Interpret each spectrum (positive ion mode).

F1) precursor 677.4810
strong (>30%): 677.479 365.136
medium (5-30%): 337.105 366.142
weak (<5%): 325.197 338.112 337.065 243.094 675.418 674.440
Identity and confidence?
Best ion formula, uncertain: C34H70NaO11+. This ion alone may not settle the call. tR 7.0 min.

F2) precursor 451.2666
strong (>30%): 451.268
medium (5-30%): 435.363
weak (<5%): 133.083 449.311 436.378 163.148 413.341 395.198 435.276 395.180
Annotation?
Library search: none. No confident formula. Small ions: 163.148 C12H19+. tR 7.0 min.

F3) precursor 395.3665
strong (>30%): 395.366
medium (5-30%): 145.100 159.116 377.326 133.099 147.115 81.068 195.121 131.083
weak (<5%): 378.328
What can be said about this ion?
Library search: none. No confident formula. Small ions: 159.116 C12H15+, 145.100 C11H13+, 133.099 C10H13+, 81.068 C6H9+. tR 6.9 min.

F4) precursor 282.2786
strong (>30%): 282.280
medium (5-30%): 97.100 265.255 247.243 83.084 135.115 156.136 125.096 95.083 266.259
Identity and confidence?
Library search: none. No confident formula. Small ions: 125.096 C8H13O+, 97.100 C7H13+, 83.084 C6H11+. tR 7.1 min.

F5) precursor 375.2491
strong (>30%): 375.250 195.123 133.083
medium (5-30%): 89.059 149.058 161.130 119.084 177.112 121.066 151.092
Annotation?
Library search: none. No confident formula. Small ions: 89.059 C4H9O2+. tR 6.9 min.

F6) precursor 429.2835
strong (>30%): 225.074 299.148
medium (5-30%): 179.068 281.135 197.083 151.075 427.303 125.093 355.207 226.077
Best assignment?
Likely formula C23H40O7 ([M+H]+, ion C23H41O7+). tR 7.0 min.
Peak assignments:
  151.075 C9H11O2+
  225.074 C11H13O5+
  299.148 C15H23O6+ (loss of C8H18O)
  355.207 C19H31O6+ (loss of C4H10O)

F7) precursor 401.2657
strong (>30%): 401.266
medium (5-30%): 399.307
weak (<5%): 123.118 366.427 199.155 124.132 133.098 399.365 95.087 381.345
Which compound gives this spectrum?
Best ion formula, uncertain: C23H38NaO4+. This ion alone may not settle the call. tR 7.0 min.

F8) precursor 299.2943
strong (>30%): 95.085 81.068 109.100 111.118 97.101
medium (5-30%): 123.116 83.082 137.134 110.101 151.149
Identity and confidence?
Composition C19H39O2+; not identified further. This scan alone may not settle the call. tR 6.9 min.

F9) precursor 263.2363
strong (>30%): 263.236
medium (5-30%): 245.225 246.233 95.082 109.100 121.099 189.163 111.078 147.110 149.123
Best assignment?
Composition C18H31O+; not identified further. Possibly formed in the source. tR 7.2 min.

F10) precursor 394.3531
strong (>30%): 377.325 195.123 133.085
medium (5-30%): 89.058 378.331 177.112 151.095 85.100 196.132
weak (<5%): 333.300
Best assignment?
Likely formula C21H44O5 ([M+NH4]+, ion C21H48NO5+). Likely class: Organooxygen compounds. This scan alone may not settle the call. tR 6.8 min.
Peak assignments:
  85.100 C6H13+
  151.095 C6H15O4+
  377.325 C21H45O5+ (loss of NH3)
Ranked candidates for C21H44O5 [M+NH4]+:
  2-[2-[2-(2-tridecoxyethoxy)ethoxy]ethoxy]ethanol, CCCCCCCCCCCCCOCCOCCOCCOCCO, p=0.19
  2-[2-[2-[2-(11-methyldodecoxy)ethoxy]ethoxy]ethoxy]ethanol, CC(C)CCCCCCCCCCOCCOCCOCCOCCO, p=0.08
  CCCCCCCCCC(C)CCOCCOCCOCCOCCO (in silico), p=0.03
  other, p=0.70

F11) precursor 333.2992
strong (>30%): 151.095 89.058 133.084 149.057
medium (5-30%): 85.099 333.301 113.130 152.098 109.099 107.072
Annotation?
Likely formula C19H40O4 ([M+H]+, ion C19H41O4+). This scan alone may not settle the call. tR 6.8 min.
Peak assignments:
  151.095 C6H15O4+ (loss of C13H26)
  333.301 C19H41O4+ precursor
Ranked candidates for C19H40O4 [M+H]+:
  2-[2-(2-tridecoxyethoxy)ethoxy]ethanol, CCCCCCCCCCCCCOCCOCCOCCO, p=0.34
  2-[2-(2-tridecan-5-yloxyethoxy)ethoxy]ethanol, CCCCCCCCC(CCCC)OCCOCCOCCO, p=0.06
  2-[2-(2-tridecan-6-yloxyethoxy)ethoxy]ethanol, CCCCCCCC(CCCCC)OCCOCCOCCO, p=0.05
  2-[2-[2-(2-pentyloctoxy)ethoxy]ethoxy]ethanol, CCCCCCC(CCCCC)COCCOCCOCCO, p=0.04
  other, p=0.51

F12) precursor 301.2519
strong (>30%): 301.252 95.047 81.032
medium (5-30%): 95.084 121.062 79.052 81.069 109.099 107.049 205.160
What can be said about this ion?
Best ion formula, uncertain: C21H33O+. This scan alone may not settle the call. tR 7.1 min.

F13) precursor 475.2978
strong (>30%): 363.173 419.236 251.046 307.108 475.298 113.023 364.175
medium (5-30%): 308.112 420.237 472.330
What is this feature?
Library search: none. No confident formula. Small ions: 113.023 C5H5O3+. tR 7.2 min.

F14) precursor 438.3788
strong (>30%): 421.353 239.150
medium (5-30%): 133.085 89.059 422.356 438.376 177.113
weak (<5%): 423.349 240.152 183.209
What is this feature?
Best ion formula, uncertain: C23H52NO6+. This scan alone may not settle the call. tR 6.8 min.

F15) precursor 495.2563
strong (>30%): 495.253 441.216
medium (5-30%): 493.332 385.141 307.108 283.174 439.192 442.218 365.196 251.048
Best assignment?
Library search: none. No confident formula. Losses from the precursor: C4H8 to 439.192. tR 7.2 min.

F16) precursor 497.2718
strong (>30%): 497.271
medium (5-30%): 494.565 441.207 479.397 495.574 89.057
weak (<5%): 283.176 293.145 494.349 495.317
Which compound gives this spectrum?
Composition C24H42NaO9+; not identified further. This ion alone may not settle the call. tR 6.9 min.

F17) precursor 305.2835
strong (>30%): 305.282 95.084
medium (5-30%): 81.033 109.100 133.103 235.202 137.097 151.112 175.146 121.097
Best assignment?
Composition C21H37O+; not identified further. tR 7.2 min.

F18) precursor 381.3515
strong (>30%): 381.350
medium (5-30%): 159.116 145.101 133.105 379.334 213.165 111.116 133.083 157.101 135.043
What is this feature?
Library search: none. No confident formula. Small ions: 159.116 C12H15+, 157.101 C12H13+, 145.101 C11H13+, 111.116 C8H15+. tR 6.8 min.

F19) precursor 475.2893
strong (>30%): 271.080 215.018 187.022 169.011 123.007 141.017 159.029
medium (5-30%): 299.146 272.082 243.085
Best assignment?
Likely formula C24H42O9 ([M+H]+, ion C24H43O9+). Likely class: Carboxylic acids and derivatives. tR 6.8 min.
Peak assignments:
  141.017 C6H5O4+
  169.011 C7H5O5+
  187.022 C7H7O6+
  215.018 C8H7O7+
  243.085 C11H15O6+
  299.146 C15H23O6+ (loss of C9H20O3)
Ranked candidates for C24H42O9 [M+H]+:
  CCCCOC(=O)CC(C(=O)OCCCC)C(C(=O)OCCCC)C(O)C(=O)OCCCC (in silico), p=0.15
  other, p=0.85

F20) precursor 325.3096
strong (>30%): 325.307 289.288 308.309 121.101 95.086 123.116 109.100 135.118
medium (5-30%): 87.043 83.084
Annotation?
Composition C21H41O2+; not identified further. tR 7.0 min.

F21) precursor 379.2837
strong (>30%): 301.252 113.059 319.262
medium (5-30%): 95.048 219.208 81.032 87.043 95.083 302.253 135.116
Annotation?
Tentatively Persenone A, CCCCCC=CCC=CCCCCCC=CC(=O)CC(O)COC(C)=O or a related isomer (C23H38O4, [M+H]+). tR 7.1 min.
Peak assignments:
  87.043 C4H7O2+
  95.048 C6H7O+
  113.059 C6H9O2+
  135.116 C10H15+
  301.252 C21H33O+ (loss of C2H6O3)
  319.262 C21H35O2+ (loss of C2H4O2)
Ranked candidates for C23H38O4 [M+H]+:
  Persenone A, CCCCCC=CCC=CCCCCCC=CC(=O)CC(O)COC(C)=O, p=0.51
  other, p=0.49

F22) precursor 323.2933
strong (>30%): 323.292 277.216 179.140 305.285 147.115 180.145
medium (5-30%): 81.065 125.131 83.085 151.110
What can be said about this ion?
Best ion formula, uncertain: C21H39O2+. Some main peaks are unassigned, so the spectrum may be mixed. tR 7.1 min.

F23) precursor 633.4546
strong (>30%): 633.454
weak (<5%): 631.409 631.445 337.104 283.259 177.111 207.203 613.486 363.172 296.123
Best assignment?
Best ion formula, uncertain: C32H66NaO10+. This ion alone may not settle the call. tR 7.0 min.

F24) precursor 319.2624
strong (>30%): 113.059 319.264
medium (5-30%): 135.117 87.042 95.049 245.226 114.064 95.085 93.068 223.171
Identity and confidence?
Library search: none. Formula candidates: C21H35O2+ (score 0.47, explains 45%). Small ions: 113.059 C6H9O2+, 95.085 C7H11+, 95.049 C6H7O+. tR 7.1 min.

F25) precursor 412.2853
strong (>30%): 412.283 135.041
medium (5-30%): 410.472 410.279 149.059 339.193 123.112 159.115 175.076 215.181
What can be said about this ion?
Best ion formula, uncertain: C26H38NO3+. This scan alone may not settle the call. tR 7.2 min.

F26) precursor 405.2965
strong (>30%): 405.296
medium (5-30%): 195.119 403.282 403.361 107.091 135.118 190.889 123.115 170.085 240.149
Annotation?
Composition C23H42NaO4+; not identified further. This ion alone may not settle the call. tR 7.1 min.

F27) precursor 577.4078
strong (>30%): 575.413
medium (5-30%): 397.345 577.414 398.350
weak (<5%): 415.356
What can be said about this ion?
Best ion formula, uncertain: C34H57O7+. This scan alone may not settle the call. Some main peaks are unassigned, so the spectrum may be mixed. tR 6.9 min.

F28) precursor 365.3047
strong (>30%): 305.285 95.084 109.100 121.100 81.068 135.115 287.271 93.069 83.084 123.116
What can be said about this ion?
Composition C23H41O3+; not identified further. tR 7.2 min.
Peak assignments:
  81.068 C6H9+
  83.084 C6H11+
  93.069 C7H9+
  95.084 C7H11+
  109.100 C8H13+
  121.100 C9H13+
  123.116 C9H15+
  135.115 C10H15+
  287.271 C21H35+ (loss of C2H6O3)

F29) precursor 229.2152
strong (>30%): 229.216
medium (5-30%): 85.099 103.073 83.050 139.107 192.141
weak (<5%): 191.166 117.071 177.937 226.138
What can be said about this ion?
Likely formula C14H28O2 ([M+H]+, ion C14H29O2+). tR 6.9 min.

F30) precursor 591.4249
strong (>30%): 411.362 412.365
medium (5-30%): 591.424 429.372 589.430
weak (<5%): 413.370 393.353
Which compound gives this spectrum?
Likely formula C35H58O7 ([M+H]+, ion C35H59O7+). tR 7.1 min.

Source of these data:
Organism or sample type: Homo sapiens
Mass spectrometer: maXis
Preparation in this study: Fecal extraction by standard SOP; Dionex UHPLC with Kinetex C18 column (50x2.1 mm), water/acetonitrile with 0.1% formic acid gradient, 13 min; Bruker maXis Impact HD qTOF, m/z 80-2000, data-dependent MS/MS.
Material: feces
Dataset: Danone fermentation study
Keywords: fecal, fermentation, fermented foods
